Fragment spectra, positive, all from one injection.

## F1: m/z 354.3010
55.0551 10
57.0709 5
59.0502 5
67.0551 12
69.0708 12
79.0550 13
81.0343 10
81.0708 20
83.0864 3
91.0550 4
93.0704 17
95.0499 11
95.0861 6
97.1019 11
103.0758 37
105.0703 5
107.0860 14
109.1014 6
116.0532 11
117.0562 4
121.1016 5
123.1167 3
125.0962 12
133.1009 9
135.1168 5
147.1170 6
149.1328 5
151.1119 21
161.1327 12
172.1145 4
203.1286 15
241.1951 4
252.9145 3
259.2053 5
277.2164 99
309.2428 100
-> Peaks explained: 309.2428 C19H33O3+, 277.2164 C18H29O2+. Ion C21H40NO3+, likely [M+NH4]+ of C21H36O3; structure open. RT = 5.7 min.
Structure candidates for C21H36O3 [M+NH4]+, most likely first: CCCCCc1ccc(CCCCCCCCCCCC(=O)O)o1 (in silico) (7%) | propan-2-yl 9-(5-pentylfuran-2-yl)nonanoate, CCCCCc1ccc(CCCCCCCCC(=O)OC(C)C)o1 (7%) | something else (86%)

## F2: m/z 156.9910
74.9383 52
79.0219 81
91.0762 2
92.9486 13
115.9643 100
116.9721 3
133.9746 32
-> Likely inorganic or metal-containing ion. RT = 6.0 min

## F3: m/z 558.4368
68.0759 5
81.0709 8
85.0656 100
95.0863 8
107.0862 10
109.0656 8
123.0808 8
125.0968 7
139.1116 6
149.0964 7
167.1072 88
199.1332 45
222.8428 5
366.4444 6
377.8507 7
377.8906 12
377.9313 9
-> Ranked ion formulas (unconfirmed): C31H60NO7+ (score 0.84, explains 75%). If C31H60NO7+: fragment formulas: 199.1332 C11H19O3+, 167.1072 C10H15O2+, 85.0656 C5H9O+. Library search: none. RT = 6.6 min

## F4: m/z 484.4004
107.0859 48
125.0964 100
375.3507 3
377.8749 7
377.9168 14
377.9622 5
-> By mass alone: 107.0859 C8H11+. Ranked ion formulas (unconfirmed): C28H54NO5+ (score 0.37, explains 69%). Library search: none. RT = 6.7 min

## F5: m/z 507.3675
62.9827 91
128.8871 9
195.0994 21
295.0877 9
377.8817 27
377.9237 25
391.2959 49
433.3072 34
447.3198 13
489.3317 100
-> Tentative composition C28H52NaO6+. Another ion of the same compound would help confirm this. RT = 6.9 min

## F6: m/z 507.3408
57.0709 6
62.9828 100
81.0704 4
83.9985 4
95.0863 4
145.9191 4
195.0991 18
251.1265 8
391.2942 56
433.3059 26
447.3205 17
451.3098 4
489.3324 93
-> Neutral losses: H2O to 489.3324, C2H4O2 to 447.3205. By mass alone: 57.0709 C4H9+. Formula: undetermined. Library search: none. RT = 6.9 min

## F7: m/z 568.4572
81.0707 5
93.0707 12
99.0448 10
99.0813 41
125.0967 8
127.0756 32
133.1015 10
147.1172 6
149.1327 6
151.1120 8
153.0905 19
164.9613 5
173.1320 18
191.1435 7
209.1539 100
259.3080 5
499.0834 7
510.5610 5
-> Ranked ion formulas (unconfirmed): C33H62NO6+ (score 0.78, explains 73%). If C33H62NO6+: peaks explained: 209.1539 C13H21O2+, 127.0756 C7H11O2+, 99.0813 C6H11O+. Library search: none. RT = 6.9 min

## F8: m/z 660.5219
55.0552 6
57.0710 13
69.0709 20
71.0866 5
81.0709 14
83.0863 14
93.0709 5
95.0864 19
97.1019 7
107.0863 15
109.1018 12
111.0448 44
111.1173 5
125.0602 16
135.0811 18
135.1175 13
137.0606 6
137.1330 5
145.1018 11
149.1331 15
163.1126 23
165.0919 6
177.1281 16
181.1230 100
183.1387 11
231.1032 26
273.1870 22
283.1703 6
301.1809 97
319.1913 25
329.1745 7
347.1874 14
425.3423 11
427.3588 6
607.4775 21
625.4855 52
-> Neutral losses: H2O + NH3 to 625.4855. Tentative composition C40H70NO6+. RT = 7.6 min.
Structure candidates for C40H66O6 [M+NH4]+, most likely first: Cc1c(C)c2c(c(C)c1OCC(=O)CC(CCC(=O)C(C)C)C(=O)O)CCC(C)(CCCC(C)CCCC(C)CCCC(C)C)O2 (11%) | something else (89%)

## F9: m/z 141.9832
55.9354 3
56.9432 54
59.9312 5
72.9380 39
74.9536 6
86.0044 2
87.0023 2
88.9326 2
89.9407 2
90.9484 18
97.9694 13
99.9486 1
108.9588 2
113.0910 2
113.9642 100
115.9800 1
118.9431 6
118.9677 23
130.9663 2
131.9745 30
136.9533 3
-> Likely inorganic or metal-containing ion. RT = 8.6 min

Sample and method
Organism or sample type: Malleastrum horokoke
Acquired on: Q Exactive
Sample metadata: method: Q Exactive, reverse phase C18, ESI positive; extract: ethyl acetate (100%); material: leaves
Title: sdiv ecometabolomics toydataset
